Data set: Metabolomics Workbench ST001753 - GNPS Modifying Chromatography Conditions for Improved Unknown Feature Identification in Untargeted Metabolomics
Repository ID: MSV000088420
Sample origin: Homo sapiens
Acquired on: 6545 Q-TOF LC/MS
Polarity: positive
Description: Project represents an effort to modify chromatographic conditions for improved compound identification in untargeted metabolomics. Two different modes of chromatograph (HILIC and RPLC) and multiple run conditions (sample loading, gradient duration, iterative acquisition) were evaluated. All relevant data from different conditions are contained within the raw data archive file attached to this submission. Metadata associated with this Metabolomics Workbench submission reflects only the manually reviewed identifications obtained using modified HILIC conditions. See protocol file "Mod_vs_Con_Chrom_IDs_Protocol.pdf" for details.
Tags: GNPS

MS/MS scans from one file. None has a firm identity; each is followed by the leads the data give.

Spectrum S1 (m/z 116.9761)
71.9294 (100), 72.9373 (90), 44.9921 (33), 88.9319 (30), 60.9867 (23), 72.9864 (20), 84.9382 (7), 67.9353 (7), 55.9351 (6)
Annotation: Likely inorganic or metal-containing ion. Estimated probability 0.80.

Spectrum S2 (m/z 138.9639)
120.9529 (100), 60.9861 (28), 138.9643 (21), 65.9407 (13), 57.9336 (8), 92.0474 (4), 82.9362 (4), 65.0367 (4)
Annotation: Likely inorganic or metal-containing ion. Estimated probability 0.80.

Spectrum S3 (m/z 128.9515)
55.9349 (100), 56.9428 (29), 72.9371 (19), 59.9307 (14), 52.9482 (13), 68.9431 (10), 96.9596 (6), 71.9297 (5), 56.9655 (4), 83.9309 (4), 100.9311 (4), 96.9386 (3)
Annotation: Likely inorganic or metal-containing ion. Estimated probability 0.80.

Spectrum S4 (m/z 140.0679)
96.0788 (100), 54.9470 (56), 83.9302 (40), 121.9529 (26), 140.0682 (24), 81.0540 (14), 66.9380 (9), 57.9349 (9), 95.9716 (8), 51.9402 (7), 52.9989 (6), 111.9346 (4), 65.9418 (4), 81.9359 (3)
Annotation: Neutral losses: CO2 to 96.0788. Best ion formula, uncertain: C5H11NNaO2+. The call may need more than this one scan.

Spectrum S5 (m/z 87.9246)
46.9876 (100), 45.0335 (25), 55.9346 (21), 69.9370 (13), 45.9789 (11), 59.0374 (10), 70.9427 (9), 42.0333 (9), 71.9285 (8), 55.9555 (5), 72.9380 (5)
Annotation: Likely inorganic or metal-containing ion. Estimated probability 0.80.

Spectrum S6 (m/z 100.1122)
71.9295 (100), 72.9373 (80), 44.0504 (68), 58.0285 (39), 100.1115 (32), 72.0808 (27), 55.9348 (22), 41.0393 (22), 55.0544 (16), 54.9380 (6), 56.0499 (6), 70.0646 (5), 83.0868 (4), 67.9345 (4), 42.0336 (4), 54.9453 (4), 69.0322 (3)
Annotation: Neutral losses: C2H4 to 72.0808, C2H7N to 55.0544, C4H8 to 44.0504, C3H9N to 41.0393. Peaks explained: 72.0808 C4H10N+, 70.0646 C4H8N+, 56.0499 C3H6N+, 55.0544 C4H7+, 41.0393 C3H5+. Ion C6H14N+, likely [M+H]+ of C6H13N; structure open. Much of the strong signal is not assigned to this ion.

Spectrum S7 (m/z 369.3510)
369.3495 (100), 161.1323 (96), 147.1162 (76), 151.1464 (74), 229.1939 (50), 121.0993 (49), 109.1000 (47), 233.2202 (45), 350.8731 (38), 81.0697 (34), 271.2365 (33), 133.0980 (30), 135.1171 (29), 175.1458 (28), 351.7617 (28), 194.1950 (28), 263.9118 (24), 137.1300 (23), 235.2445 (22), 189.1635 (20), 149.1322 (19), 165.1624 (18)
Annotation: Fragment formulas: 161.1323 C12H17+, 147.1162 C11H15+. Ion formula C27H45+; adduct and structure open.

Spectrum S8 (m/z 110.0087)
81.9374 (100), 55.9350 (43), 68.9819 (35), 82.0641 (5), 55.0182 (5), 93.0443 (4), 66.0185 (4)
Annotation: Likely inorganic or metal-containing ion. Estimated probability 0.80.

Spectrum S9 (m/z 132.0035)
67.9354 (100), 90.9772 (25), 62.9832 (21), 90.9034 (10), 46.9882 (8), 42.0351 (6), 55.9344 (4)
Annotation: Likely inorganic or metal-containing ion. Estimated probability 0.80.

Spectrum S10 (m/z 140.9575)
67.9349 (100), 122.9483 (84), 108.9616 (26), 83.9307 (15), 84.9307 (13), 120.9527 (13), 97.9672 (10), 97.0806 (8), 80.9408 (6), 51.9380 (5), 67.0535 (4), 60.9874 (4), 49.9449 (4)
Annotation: Likely inorganic or metal-containing ion. Estimated probability 0.80.

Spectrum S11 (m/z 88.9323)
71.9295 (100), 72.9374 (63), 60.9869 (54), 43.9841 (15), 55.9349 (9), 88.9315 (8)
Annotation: Likely inorganic or metal-containing ion. Estimated probability 0.80.

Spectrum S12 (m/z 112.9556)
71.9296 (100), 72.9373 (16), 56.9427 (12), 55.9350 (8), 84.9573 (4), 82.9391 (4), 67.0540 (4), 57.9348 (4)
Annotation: Likely inorganic or metal-containing ion. Estimated probability 0.80.

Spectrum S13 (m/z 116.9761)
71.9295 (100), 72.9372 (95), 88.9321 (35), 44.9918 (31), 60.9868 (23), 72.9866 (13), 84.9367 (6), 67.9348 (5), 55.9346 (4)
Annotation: Likely inorganic or metal-containing ion. Estimated probability 0.80.

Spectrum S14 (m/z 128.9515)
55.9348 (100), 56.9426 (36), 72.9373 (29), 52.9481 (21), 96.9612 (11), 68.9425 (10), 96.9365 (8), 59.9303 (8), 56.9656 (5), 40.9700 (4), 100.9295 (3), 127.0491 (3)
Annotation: Likely inorganic or metal-containing ion. Estimated probability 0.80.

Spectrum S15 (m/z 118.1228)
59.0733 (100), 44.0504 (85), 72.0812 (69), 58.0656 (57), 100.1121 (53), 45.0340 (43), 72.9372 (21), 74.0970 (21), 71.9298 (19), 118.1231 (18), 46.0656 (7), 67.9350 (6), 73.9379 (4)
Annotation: Neutral losses: H2O to 100.1121, C2H6O to 72.0812. Fragment formulas: 100.1121 C6H14N+, 72.0812 C4H10N+, 58.0656 C3H8N+, 44.0504 C2H6N+. Likely N,N-Diethylethanolamine, CCN(CC)CCO (C6H15NO, [M+H]+). Estimated probability 0.79.
Possible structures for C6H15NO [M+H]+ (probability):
  79% N,N-Diethylethanolamine, CCN(CC)CCO
  21% none of these
